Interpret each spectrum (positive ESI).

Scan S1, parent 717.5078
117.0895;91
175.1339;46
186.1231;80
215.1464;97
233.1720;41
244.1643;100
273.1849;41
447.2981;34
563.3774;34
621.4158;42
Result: Unknown. Observed at 8.2 min.

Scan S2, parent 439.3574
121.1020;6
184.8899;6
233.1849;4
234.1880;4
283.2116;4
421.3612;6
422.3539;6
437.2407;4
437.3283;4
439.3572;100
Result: Composition C30H47O2+; not identified further. This scan alone may not settle the call. Observed at 8.2 min.

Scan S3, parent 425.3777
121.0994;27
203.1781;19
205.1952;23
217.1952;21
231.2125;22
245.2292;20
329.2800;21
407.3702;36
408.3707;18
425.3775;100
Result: Composition C30H49O+; not identified further. Observed at 8.2 min.

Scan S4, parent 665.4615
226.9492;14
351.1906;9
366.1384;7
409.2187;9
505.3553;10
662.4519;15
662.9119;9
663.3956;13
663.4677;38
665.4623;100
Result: Tentative composition C36H66NaO9+. This ion alone may not settle the call. Observed at 8.2 min.

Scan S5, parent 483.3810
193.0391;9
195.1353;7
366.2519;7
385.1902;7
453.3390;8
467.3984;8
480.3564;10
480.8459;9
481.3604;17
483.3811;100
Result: Tentative composition C32H51O3+. This scan alone may not settle the call. Observed at 8.2 min.

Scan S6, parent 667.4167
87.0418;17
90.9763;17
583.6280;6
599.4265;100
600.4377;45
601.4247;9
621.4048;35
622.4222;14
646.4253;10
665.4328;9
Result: Tentative composition C38H60NaO8+. This scan alone may not settle the call. Confidence 0.80. Observed at 8.3 min.
Annotated peaks: 600.4377 C37H60O6+•

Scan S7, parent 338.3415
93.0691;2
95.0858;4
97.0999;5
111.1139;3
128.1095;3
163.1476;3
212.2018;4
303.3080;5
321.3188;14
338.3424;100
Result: Composition C22H44NO+; not identified further. Observed at 8.3 min.

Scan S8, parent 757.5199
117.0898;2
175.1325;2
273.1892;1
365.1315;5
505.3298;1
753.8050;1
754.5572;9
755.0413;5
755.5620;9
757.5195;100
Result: Tentative composition C41H75NO9P+. What was isolated is the M+1 isotope of that ion. Observed at 8.3 min.

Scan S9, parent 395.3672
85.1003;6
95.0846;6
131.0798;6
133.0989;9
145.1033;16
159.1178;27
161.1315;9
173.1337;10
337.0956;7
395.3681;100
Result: Tentative composition C29H47+. Observed at 8.4 min.

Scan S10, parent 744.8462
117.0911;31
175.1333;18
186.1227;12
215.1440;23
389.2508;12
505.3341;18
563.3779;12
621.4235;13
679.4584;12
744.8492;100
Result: Small ions: 117.0911 C6H13O2+. Observed at 8.4 min.

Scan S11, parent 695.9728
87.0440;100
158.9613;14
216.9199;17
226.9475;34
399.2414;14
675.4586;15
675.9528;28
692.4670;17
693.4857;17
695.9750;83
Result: Small ions: 87.0440 C4H7O2+. Observed at 8.4 min.

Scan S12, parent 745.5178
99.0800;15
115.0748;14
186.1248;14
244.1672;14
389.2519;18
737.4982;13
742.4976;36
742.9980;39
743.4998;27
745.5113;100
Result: Small ions: 115.0748 C6H11O2+, 99.0800 C6H11O+. Observed at 8.4 min.

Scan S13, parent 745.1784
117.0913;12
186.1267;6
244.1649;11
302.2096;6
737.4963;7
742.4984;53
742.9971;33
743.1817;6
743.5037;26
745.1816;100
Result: Small ions: 117.0913 C6H13O2+. Observed at 8.5 min.

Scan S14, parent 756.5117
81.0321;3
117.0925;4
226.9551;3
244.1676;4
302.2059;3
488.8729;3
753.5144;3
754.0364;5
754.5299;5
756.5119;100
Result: Tentative composition C41H71N3NaO8+. This ion alone may not settle the call. Observed at 8.5 min.

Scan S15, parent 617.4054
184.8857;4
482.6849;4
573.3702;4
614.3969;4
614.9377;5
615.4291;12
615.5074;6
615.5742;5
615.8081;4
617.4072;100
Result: Tentative composition C36H57O8+. This scan alone may not settle the call. Observed at 8.5 min.

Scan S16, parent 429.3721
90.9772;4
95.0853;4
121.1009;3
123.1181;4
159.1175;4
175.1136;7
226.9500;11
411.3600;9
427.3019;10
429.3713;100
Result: Composition C29H49O2+; not identified further. Observed at 8.5 min.

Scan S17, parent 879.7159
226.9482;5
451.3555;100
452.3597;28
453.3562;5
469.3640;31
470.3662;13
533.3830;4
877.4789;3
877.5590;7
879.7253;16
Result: Tentative composition C58H96NaO4+. Class: Steroids and steroid derivatives. Confidence 0.88. Observed at 8.5 min.
Annotated peaks: 879.7253 C58H96NaO4+ (precursor) | 469.3640 C29H50NaO3+ | 451.3555 C31H47O2+

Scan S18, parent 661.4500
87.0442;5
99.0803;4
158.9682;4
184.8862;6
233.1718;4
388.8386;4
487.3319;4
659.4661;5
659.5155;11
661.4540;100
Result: Small ions: 99.0803 C6H11O+, 87.0442 C4H7O2+. Observed at 8.5 min.

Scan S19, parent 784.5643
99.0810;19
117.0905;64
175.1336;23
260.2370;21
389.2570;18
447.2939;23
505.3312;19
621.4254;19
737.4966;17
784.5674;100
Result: Small ions: 117.0905 C6H13O2+. Observed at 8.5 min.

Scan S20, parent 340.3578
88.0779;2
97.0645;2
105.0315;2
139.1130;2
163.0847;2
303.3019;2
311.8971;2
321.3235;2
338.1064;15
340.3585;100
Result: Tentative composition C22H46NO+. This scan alone may not settle the call. Observed at 8.5 min.

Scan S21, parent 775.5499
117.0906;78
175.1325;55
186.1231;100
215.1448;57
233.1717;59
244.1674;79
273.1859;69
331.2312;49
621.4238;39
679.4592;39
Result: Small ions: 117.0906 C6H13O2+. Observed at 8.6 min.

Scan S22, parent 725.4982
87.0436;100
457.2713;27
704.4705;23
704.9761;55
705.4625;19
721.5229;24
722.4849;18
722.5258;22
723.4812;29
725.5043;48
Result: Tentative composition C44H69O8+. Observed at 8.6 min.

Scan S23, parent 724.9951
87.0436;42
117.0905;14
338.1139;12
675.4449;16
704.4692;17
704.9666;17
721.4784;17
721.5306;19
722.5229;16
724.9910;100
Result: Small ions: 117.0905 C6H13O2+, 87.0436 C4H7O2+. Observed at 8.6 min.

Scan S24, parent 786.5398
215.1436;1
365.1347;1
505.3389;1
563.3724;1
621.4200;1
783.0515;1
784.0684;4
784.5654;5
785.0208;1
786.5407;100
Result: Tentative composition C46H77NO7P+. This scan alone may not settle the call. Observed at 8.6 min.

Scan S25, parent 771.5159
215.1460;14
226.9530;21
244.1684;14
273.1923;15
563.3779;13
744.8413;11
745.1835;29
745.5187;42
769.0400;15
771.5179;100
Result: Unknown. Observed at 8.6 min.

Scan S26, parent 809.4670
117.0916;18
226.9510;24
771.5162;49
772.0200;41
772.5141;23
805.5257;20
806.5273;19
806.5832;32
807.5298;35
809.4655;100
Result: Tentative composition C43H69O14+. This scan alone may not settle the call. Observed at 8.7 min.

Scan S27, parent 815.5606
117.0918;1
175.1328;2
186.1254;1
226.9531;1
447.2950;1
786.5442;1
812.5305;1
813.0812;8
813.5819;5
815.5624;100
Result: Tentative composition C42H82NNaO10P+. What was isolated is the M+1 isotope of that ion. Observed at 8.7 min.

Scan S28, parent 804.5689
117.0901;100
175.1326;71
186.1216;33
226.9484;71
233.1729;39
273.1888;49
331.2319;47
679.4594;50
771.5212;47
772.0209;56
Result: Not annotated. Observed at 8.7 min.

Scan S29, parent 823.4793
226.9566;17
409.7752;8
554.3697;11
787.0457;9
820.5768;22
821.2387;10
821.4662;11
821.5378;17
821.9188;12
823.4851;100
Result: Composition C42H72NaO14+; not identified further. This scan alone may not settle the call. Observed at 8.7 min.

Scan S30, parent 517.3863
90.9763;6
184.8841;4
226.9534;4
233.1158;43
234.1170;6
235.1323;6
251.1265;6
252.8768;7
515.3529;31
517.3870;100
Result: Composition C30H54NaO5+; not identified further. This scan alone may not settle the call. Observed at 8.8 min.

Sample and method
Organism or sample type: Homo sapiens
Acquired on: maXis
Material: feces
Project: Danone fermentation study
MassIVE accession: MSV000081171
